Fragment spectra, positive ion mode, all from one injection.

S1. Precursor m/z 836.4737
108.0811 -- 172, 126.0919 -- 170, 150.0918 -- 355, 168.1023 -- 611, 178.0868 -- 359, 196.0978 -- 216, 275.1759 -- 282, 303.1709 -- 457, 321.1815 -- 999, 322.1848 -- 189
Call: By mass alone: 150.0918 C9H12NO+, 126.0919 C7H12NO+, 108.0811 C7H10N+. No formula scored well. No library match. Elutes at 185 s.

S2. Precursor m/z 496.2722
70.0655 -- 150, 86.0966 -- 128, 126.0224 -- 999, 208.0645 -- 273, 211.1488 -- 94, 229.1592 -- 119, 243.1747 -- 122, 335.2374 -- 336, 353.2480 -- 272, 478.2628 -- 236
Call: [M+H-H2O]+ of C26H43NO7S; a weak lead is CC(CCC(=O)NCCS(=O)(=O)O)C1CCC2C3C(O)CC4CC(=O)CCC4(C)C3CC(O)C12C or something close to it. (p = 0.66). Elutes at 172 s.
Candidates, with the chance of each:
- CC(CCC(=O)NCCS(=O)(=O)O)C1CCC2C3CCC4CC(=O)CCC4(C)C3=CC(O)C12C as [M+H]+ (in silico), p=0.10
- CC(CCC(=O)NCCS(=O)(=O)O)C1CCC2C3C(O)CC4CC(=O)CCC4(C)C3CC(O)C12C as [M+H-H2O]+, p=0.09
- none of these, p=0.81
Annotated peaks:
- 70.0655 = C4H8N+
- 86.0966 = C5H12N+
- 126.0224 = C2H8NO3S+
- 208.0645 = C7H14NO4S+
- 211.1488 = C16H19+
- 229.1592 = C16H21O+
- 243.1747 = C17H23O+
- 335.2374 = C24H31O+
- 353.2480 = C24H33O2+
- 478.2628 = C26H40NO5S+ (loss of H2O)

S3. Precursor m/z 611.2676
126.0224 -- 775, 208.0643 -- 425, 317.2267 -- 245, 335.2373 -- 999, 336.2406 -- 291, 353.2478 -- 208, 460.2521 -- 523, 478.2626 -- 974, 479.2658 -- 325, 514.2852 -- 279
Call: C26H47N2O10S2+; most likely C26H43NO10S2 as [M+NH4]+. No structure assigned. (p = 0.84). Elutes at 173 s.
Annotated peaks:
- 126.0224 = C2H8NO3S+
- 208.0643 = C7H14NO4S+
- 514.2852 = C26H44NO7S+ (loss of H3NO3S)

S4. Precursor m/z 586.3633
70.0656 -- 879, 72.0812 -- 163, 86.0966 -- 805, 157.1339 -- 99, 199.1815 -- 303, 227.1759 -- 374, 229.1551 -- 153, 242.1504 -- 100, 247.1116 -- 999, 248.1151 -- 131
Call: By mass alone: 157.1339 C8H17N2O+, 86.0966 C5H12N+, 72.0812 C4H10N+, 70.0656 C4H8N+. Possible markers: 86.0966 (leucine or isoleucine immonium), 70.0656 (proline immonium). No formula scored well. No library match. Elutes at 184 s.

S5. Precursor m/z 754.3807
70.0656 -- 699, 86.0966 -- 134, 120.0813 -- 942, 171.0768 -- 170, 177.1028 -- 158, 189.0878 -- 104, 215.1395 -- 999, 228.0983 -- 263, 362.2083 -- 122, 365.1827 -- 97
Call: By mass alone: 171.0768 C7H11N2O3+, 120.0813 C8H10N+, 86.0966 C5H12N+, 70.0656 C4H8N+. Possible markers: 120.0813 (phenylalanine immonium), 70.0656 (proline immonium). No formula scored well. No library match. Elutes at 184 s.

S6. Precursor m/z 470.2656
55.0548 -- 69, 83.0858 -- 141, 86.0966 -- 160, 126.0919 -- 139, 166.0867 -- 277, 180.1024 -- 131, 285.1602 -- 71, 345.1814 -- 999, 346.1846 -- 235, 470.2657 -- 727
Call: Tentative composition C26H36N3O5+. A better scan would help confirm this. (p = 0.78). Elutes at 185 s.
Annotated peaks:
- 55.0548 = C4H7+
- 83.0858 = C6H11+
- 86.0966 = C5H12N+
- 126.0919 = C7H12NO+
- 166.0867 = C9H12NO2+
- 180.1024 = C10H14NO2+
- 285.1602 = C17H21N2O2+
- 345.1814 = C19H25N2O4+
- 470.2657 = C26H36N3O5+ (precursor)

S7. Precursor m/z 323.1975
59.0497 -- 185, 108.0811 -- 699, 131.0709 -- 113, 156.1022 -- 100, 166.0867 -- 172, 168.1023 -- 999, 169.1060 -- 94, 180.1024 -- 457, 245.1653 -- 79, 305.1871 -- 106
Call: Tentative composition C17H27N2O4+. (p = 0.64). Elutes at 172 s.
Annotated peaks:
- 59.0497 = C3H7O+
- 108.0811 = C7H10N+
- 131.0709 = C6H11O3+
- 156.1022 = C8H14NO2+
- 166.0867 = C9H12NO2+
- 168.1023 = C9H14NO2+
- 180.1024 = C10H14NO2+
- 245.1653 = C15H21N2O+ (loss of C2H6O3)
- 305.1871 = C17H25N2O3+ (loss of H2O)

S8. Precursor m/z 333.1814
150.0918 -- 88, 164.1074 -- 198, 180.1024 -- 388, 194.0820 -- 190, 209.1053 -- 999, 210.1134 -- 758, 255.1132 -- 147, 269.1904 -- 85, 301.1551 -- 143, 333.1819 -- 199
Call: Tentative composition C18H25N2O4+. (p = 0.52). Elutes at 174 s.
Annotated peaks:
- 150.0918 = C9H12NO+
- 164.1074 = C10H14NO+
- 180.1024 = C10H14NO2+
- 194.0820 = C10H12NO3+
- 209.1053 = C11H15NO3+•
- 210.1134 = C11H16NO3+
- 255.1132 = C15H15N2O2+ (loss of C3H10O2)
- 301.1551 = C17H21N2O3+ (loss of CH4O)
- 333.1819 = C18H25N2O4+ (precursor)

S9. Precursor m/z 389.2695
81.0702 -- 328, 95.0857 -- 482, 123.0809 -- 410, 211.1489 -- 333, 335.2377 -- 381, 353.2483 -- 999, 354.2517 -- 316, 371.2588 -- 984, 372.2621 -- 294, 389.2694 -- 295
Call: Mass differences fit H2O to 371.2588, 2 H2O to 353.2483, 3 H2O to 335.2377. By mass alone: 123.0809 C8H11O+, 95.0857 C7H11+, 81.0702 C6H9+. No formula scored well. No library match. Elutes at 183 s.

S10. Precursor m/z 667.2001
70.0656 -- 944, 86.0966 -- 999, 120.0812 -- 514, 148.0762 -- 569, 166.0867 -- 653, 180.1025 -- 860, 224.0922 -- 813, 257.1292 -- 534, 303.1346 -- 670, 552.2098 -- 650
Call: By mass alone: 120.0812 C8H10N+, 86.0966 C5H12N+, 70.0656 C4H8N+. Possible markers: 120.0812 (phenylalanine immonium), 86.0966 (leucine or isoleucine immonium), 70.0656 (proline immonium). Ranked ion formulas (unconfirmed): C29H35N2O16+ (score 0.28, explains 100%). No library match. Elutes at 181 s.

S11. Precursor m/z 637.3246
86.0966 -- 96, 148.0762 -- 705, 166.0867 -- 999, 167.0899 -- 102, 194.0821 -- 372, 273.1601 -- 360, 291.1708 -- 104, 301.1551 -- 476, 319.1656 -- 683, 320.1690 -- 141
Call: Tentative composition C34H45N4O8+. (p = 0.51). Elutes at 177 s.
Annotated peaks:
- 86.0966 = C5H12N+
- 148.0762 = C9H10NO+
- 166.0867 = C9H12NO2+
- 194.0821 = C10H12NO3+
- 273.1601 = C16H21N2O2+
- 291.1708 = C16H23N2O3+
- 301.1551 = C17H21N2O3+
- 319.1656 = C17H23N2O4+

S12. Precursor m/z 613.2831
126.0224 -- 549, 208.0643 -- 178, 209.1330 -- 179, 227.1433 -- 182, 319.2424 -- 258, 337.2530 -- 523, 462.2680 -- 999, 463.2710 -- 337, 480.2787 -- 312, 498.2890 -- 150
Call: Composition C26H49N2O10S2+; not identified further. (p = 0.99). Elutes at 177 s.
Annotated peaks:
- 126.0224 = C2H8NO3S+
- 208.0643 = C7H14NO4S+
- 227.1433 = C16H19O+

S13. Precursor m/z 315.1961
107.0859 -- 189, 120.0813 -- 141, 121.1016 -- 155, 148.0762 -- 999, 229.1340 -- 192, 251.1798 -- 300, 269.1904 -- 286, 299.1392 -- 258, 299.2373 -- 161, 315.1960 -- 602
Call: Mass differences fit CH2O2 to 269.1904, CH2O2 + H2O to 251.1798. By mass alone: 121.1016 C9H13+, 120.0813 C8H10N+, 107.0859 C8H11+. No formula scored well. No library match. Elutes at 182 s.

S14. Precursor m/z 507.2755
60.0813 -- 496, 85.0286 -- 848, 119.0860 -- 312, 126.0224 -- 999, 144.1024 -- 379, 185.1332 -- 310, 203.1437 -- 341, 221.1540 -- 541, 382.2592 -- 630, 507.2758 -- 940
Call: C23H43N2O8S+; most likely C23H42N2O8S as [M+H]+. No structure assigned. (p = 0.78). Elutes at 184 s.
Candidates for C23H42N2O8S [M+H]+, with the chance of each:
- C[N+](C)(C)CC(CC(=O)[O-])OC(=O)CCCCCCCC=CCCCC(=O)NCCS(=O)(=O)O (in silico), p=0.11
- none of these, p=0.89
Annotated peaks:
- 60.0813 = C3H10N+
- 85.0286 = C4H5O2+
- 119.0860 = C9H11+
- 126.0224 = C2H8NO3S+
- 144.1024 = C7H14NO2+
- 185.1332 = C14H17+
- 203.1437 = C14H19O+
- 221.1540 = C14H21O2+
- 382.2592 = C21H36NO5+
- 507.2758 = C23H43N2O8S+ (precursor)

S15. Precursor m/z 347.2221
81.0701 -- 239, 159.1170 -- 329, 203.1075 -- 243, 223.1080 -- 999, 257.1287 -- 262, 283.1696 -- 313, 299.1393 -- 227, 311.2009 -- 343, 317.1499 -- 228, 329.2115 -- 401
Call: Mass differences fit H2O to 329.2115, 2 H2O to 311.2009. By mass alone: 159.1170 C12H15+, 81.0701 C6H9+. No formula scored well. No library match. Elutes at 171 s.

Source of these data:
Organism or sample type: Mus musculus
Instrument: Q-Exactive
Sample: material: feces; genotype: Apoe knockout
Data set: ApoEKO IHC mousegut
